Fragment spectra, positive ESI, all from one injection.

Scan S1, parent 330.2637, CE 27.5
[67.0550,29] C5H7+
[81.0342,29] C5H5O+
[81.0705,14] C6H9+
[87.0446,15] C4H7O2+
[95.0496,26] C6H7O+
[95.0860,10] C7H11+
[98.9846,100]
[109.1015,19] C8H13+
[173.1173,15] C9H17O3+ (C9H19NO lost)
[209.1528,10]
Ion C18H36NO4+, likely [M+NH4]+ of C18H32O4; structure open.

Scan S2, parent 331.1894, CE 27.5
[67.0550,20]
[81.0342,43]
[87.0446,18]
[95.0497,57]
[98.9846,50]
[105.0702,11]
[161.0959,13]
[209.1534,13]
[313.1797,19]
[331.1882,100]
Neutral losses: H2O to 313.1797. Fragments with one fitting formula: 161.0959 C11H13O+, 105.0702 C8H9+, 95.0497 C6H7O+, 87.0446 C4H7O2+, 81.0342 C5H5O+. No confident formula. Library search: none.

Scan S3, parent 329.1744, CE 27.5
[83.0498,11] C5H7O+
[98.9846,100]
[111.0444,25] C6H7O2+
[139.0390,18] C7H7O3+ (C13H18O lost)
[157.1013,11] C12H13+ (C8H12O4 lost)
[161.0961,14] C11H13O+ (C9H12O3 lost)
[189.1273,11] C13H17O+ (C7H8O3 lost)
[214.1351,16] C15H18O+•
[311.1637,16] C20H23O3+ (H2O lost)
[329.1746,60] C20H25O4+ precursor
The ion is C20H25O4+.
Candidates for C20H24O4 [M+H]+, with the chance of each: 39% Crocetin, CC(C=CC=C(C)C(=O)O)=CC=CC=C(C)C=CC=C(C)C(=O)O; 61% not listed

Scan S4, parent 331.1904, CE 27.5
[67.0550,13] C5H7+
[83.0498,30] C5H7O+
[95.0497,22] C6H7O+
[98.9846,100]
[105.0703,15] C8H9+
[119.0857,16] C9H11+
[121.0650,16] C8H9O+
[121.1014,16] C9H13+
[313.1797,19] C20H25O3+ (H2O lost)
[331.1899,45] C20H27O4+ precursor
The ion is C20H27O4+.

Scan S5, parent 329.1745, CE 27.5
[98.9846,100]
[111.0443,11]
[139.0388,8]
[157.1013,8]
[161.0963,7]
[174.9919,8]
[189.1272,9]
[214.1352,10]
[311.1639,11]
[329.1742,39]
The ion is C20H25O4+. Much of the strong signal is not assigned to this ion.

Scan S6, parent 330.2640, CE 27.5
[67.0551,71] C5H7+
[69.0707,26] C5H9+
[79.0549,25] C6H7+
[81.0342,24] C5H5O+
[81.0706,43] C6H9+
[93.0704,29] C7H9+
[95.0497,25] C6H7O+
[95.0862,28] C7H11+
[98.9847,100]
[109.1015,36] C8H13+
Ion C18H36NO4+, likely [M+NH4]+ of C18H32O4; structure open.

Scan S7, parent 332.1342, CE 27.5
[85.0290,7] C4H5O2+
[106.0654,6] C7H8N+
[108.0811,100] C7H10N+
[124.0759,15] C7H10NO+
[134.0601,17] C8H8NO+ (C6H14O7 lost)
[136.0757,13] C8H10NO+ (C6H12O7 lost)
[152.0706,93] C8H10NO2+ (C6H12O6 lost)
[170.0812,25] C8H12NO3+ (C6H10O5 lost)
[314.1232,35] C14H20NO7+ (H2O lost)
[332.1341,48] C14H22NO8+ precursor
[M+H]+ of C14H21NO8; a weak lead is Pyridoxine + O-Hex, Cc1ncc(COC2OC(CO)C(O)C(O)C2O)c(CO)c1O or something close to it.
Candidates for C14H21NO8 [M+H]+, with the chance of each: 24% Pyridoxine + O-Hex, Cc1ncc(COC2OC(CO)C(O)C(O)C2O)c(CO)c1O; 6% Cc1ncc(COCC2OC(O)C(O)C(O)C2O)c(CO)c1O; 4% Cc1ncc(COC2(CO)OC(CO)C(O)C2O)c(CO)c1O; 66% not listed

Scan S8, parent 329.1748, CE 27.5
[69.0707,23] C5H9+
[97.0653,39] C6H9O+
[98.9847,99]
[133.1014,23] C10H13+ (C10H12O4 lost)
[135.0804,44] C9H11O+ (C11H14O3 lost)
[161.0962,27] C11H13O+ (C9H12O3 lost)
[173.0962,22] C12H13O+ (C8H12O3 lost)
[189.1273,24] C13H17O+ (C7H8O3 lost)
[311.1643,35] C20H23O3+ (H2O lost)
[329.1745,100] C20H25O4+ precursor
The ion is C20H25O4+.

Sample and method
Study organism: Leonurus japonicus
Mass spectrometer: Q Exactive
Data set: Reference metabolome of Leonurus japonicus, several tissues, redundant spectra removed
